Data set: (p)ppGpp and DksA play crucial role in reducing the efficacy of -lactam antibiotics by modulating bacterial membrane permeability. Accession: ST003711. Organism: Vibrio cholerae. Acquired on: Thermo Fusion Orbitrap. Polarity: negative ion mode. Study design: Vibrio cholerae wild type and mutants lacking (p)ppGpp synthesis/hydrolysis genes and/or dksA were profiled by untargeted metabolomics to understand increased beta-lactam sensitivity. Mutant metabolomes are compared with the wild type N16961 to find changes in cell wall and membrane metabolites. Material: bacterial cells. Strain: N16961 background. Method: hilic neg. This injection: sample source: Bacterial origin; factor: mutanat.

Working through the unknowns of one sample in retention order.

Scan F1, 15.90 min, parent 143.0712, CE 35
very strong (over 70%):
59.0135 [C2H3O2-]
Annotation: C7H11O3-; most likely C7H12O3 as [M-H]-. No structure assigned. The spectrum may be mixed.

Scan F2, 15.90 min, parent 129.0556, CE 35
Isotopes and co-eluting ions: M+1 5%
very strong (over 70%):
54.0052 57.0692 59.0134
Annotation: Tentative composition C6H9O3-.

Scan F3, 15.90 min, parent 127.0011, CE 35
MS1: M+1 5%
very strong (over 70%):
59.0135 [C2H3O2-]
medium (10 to 30%):
58.0779 72.9645 86.9942
Annotation: Tentative composition C3H4NaO4-. Another ion of the same compound would help confirm this.

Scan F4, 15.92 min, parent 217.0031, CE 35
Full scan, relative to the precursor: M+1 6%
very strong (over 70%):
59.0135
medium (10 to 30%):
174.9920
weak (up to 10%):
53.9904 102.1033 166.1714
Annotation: Losses from the precursor: C2H2O to 174.9920. Ranked ion formulas (unconfirmed): C4H11O6P2- (score 0.11, explains 67%). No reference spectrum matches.

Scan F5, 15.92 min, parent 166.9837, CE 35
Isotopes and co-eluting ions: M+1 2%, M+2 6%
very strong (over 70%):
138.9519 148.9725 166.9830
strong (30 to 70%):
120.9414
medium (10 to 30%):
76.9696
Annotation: Likely inorganic or metal-containing ion.

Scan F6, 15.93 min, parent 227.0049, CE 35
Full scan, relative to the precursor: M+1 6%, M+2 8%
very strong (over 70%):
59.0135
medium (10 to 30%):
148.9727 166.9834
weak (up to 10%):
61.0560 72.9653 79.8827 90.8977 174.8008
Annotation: Losses from the precursor: C2H4O2 to 166.9834. Ranked ion formulas (unconfirmed): C6H11O5S2- (score 0.52, explains 63%). If right, neutral C6H12O5S2, [M-H]-. If C6H11O5S2-: peaks explained: 166.9834 C4H7O3S2-, 148.9727 C4H5O2S2-, 59.0135 C2H3O2-. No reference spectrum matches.

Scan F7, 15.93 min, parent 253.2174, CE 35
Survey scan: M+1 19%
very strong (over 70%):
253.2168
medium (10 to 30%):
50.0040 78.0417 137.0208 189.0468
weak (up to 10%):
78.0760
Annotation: Tentative composition C16H29O2-. A better scan would help confirm this.

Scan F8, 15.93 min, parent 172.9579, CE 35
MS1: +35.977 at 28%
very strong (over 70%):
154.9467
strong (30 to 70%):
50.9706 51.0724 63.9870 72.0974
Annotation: Likely inorganic or metal-containing ion.

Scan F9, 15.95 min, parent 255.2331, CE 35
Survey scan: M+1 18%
very strong (over 70%):
59.0135 [C2H3O2-]
strong (30 to 70%):
255.2328 [C16H31O2- (precursor)]
Annotation: C16H31O2-; most likely C16H32O2 as [M-H]-. No structure assigned.
Candidates for C16H32O2 [M-H]-, with the chance of each: 25% Tetradecyl acetate, CCCCCCCCCCCCCCOC(C)=O; 4% tetradecan-2-yl acetate, CCCCCCCCCCCCC(C)OC(C)=O; 3% tetradecan-7-yl acetate, CCCCCCCC(CCCCCC)OC(C)=O; 3% tetradecan-6-yl acetate, CCCCCCCCC(CCCCC)OC(C)=O; 65% not listed

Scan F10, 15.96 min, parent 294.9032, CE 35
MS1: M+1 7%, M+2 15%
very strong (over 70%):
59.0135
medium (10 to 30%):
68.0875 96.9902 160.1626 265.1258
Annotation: Reads as salt cluster ion (C4H6O8ClK2-). A better scan would help confirm this.

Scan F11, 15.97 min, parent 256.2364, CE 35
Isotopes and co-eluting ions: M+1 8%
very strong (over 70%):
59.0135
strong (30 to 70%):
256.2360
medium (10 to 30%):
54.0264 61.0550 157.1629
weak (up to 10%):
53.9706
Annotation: C16H31O2-; most likely C16H32O2 as [M-H]-. No structure assigned. What was isolated is the M+1 isotope of that ion.

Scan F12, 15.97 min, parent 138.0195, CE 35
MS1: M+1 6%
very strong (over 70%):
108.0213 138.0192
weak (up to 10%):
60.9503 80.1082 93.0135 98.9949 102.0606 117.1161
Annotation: C6H4NO3-; most likely C6H5NO3 as [M-H]-. No structure assigned.

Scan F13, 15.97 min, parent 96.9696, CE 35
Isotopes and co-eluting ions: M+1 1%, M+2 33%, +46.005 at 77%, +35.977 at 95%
very strong (over 70%):
60.9927 [CHO3-] 78.9587 [CClO2-]
medium (10 to 30%):
50.9489
weak (up to 10%):
51.0575 54.9157
Annotation: CH2ClO3-; most likely CH3ClO3 as [M-H]-. No structure assigned. A better scan would help confirm this.
Candidates, with the chance of each: 21% chloromethanetriol, OC(O)(O)Cl as [M-H]-; 6% Carbonic acid, O=C(O)O as [M+Cl]-; 73% not listed

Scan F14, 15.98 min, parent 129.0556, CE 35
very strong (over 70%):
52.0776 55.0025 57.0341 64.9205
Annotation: Ion formula C6H9O3-; adduct and structure open. A better scan would help confirm this. Some main peaks are unassigned, so the spectrum may be mixed.

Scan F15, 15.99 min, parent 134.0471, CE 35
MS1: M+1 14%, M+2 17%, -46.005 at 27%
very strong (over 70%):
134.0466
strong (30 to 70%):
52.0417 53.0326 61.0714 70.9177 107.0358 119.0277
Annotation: Tentative composition C5H4N5-. Some main peaks are unassigned, so the spectrum may be mixed.

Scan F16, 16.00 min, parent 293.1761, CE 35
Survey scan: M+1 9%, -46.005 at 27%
very strong (over 70%):
220.1462 [C14H20O2-•] 221.1543 [C14H21O2-] 236.1050 [C13H16O4-•]
strong (30 to 70%):
149.9817 149.9878
medium (10 to 30%):
59.9520 86.0382 96.9693 165.1962 195.0367
Annotation: Ion formula C17H25O4-; adduct and structure open. A better scan would help confirm this.

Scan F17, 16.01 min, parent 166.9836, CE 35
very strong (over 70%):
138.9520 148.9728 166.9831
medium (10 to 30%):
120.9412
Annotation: Likely inorganic or metal-containing ion. A better scan would help confirm this.

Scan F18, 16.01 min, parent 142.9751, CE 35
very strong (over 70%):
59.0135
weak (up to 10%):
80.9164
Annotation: Tentative composition C2H4ClO5-. Another ion of the same compound would help confirm this. The spectrum may be mixed.

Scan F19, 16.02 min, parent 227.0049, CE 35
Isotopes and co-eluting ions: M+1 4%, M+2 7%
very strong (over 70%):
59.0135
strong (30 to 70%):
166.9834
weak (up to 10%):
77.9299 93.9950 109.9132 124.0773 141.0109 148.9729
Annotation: Losses from the precursor: C2H4O2 to 166.9834. Ranked ion formulas (unconfirmed): C6H11O5S2- (score 0.23, explains 63%); C8H8N2O2PS- (score 0.11, explains 60%). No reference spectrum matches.

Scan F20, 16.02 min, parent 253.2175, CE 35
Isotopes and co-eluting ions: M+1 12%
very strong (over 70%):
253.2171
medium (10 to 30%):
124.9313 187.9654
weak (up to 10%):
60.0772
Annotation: Tentative composition C16H29O2-.

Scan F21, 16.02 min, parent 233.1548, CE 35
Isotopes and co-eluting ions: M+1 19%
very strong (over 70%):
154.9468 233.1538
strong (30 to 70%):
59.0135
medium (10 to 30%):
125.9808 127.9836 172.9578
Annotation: Tentative composition C15H21O2-. Some main peaks are unassigned, so the spectrum may be mixed.

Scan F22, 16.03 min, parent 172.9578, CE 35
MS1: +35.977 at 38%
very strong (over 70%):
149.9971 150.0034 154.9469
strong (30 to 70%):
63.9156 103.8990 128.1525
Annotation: Likely inorganic or metal-containing ion. A better scan would help confirm this.

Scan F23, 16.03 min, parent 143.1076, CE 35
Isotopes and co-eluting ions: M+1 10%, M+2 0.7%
very strong (over 70%):
59.0135 [C2H3O2-]
medium (10 to 30%):
143.1072 [C8H15O2- (precursor)]
weak (up to 10%):
80.9163
Annotation: C8H15O2-; most likely C8H16O2 as [M-H]-. No structure assigned.
Candidates for C8H16O2 [M-H]-, with the chance of each: 27% octanoate, CCCCCCCC(=O)O; 6% Hexyl acetate, CCCCCCOC(C)=O; 67% not listed

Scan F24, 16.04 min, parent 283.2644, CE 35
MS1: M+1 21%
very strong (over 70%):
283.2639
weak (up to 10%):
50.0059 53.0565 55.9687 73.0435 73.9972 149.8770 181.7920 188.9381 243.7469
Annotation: Tentative composition C18H35O2-.

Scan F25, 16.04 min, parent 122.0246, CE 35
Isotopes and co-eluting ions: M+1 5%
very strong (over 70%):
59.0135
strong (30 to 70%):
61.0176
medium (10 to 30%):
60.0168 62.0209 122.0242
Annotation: Ion formula C6H4NO2-; adduct and structure open. A better scan would help confirm this.

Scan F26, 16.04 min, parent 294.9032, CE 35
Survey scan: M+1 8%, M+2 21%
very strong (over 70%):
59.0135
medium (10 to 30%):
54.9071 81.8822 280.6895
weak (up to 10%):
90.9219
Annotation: Reads as salt cluster ion (C4H6O8ClK2-). A better scan would help confirm this.

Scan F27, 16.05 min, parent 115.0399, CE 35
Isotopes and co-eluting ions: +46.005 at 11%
very strong (over 70%):
59.0133 [C2H3O2-] 71.0498 [C4H7O-] 75.0934
strong (30 to 70%):
98.9890
Annotation: Tentative composition C5H7O3-.
Candidates for C5H8O3 [M-H]-, with the chance of each: 25% 5-oxopentanoate, O=CCCCC(=O)O; 4% 4-hydroxypent-2-enoic acid, CC(O)C=CC(=O)O; 3% 3-Oxopentanoic acid, CCC(=O)CC(=O)O; 68% not listed

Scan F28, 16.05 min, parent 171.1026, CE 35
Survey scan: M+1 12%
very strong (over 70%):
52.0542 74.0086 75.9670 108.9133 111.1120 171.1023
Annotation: Ion formula C9H15O3-; adduct and structure open. A better scan would help confirm this. Some main peaks are unassigned, so the spectrum may be mixed.

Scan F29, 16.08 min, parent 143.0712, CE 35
very strong (over 70%):
59.0135 [C2H3O2-]
weak (up to 10%):
80.9164
Annotation: C7H11O3-; most likely C7H12O3 as [M-H]-. No structure assigned. The spectrum may be mixed.

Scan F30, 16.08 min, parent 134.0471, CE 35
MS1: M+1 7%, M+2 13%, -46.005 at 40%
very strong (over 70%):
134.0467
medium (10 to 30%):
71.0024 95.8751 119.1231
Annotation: Ion formula C5H4N5-; adduct and structure open. A better scan would help confirm this.

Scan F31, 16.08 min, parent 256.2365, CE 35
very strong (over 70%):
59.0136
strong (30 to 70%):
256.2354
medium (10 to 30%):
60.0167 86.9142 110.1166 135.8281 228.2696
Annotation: C16H31O2-; most likely C16H32O2 as [M-H]-. No structure assigned. What was isolated is the M+1 isotope of that ion.

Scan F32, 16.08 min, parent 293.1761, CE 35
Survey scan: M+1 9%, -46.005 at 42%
very strong (over 70%):
221.1541 [C14H21O2-] 236.1053 [C13H16O4-•]
strong (30 to 70%):
149.9825 152.8233 220.1465 [C14H20O2-•] 265.7726 270.8662
medium (10 to 30%):
96.9692
Annotation: Ion formula C17H25O4-; adduct and structure open. A better scan would help confirm this.

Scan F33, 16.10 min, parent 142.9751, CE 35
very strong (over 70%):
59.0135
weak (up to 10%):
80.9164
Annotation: Tentative composition C2H4ClO5-. Another ion of the same compound would help confirm this. The spectrum may be mixed.

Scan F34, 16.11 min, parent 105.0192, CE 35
very strong (over 70%):
59.0135 [C2H3O2-]
Annotation: Tentative composition C3H5O4-.
